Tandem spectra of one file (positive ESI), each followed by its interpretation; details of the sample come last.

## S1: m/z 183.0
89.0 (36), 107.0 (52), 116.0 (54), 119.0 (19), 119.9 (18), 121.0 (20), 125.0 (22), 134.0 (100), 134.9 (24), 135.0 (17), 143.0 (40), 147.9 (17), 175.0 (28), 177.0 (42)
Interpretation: Likely inorganic or metal-containing ion. RT = 163 s

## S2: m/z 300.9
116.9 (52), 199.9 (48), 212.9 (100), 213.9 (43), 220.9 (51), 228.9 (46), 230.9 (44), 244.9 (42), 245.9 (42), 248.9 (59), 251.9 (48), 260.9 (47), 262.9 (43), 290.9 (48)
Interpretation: Likely inorganic or metal-containing ion. RT = 160 s

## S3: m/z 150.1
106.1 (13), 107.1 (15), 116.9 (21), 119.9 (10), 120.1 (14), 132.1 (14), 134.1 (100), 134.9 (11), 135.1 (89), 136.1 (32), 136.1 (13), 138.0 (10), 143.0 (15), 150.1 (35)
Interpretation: Ion formula probably C10H16N+. A better scan would help confirm this. RT = 167 s
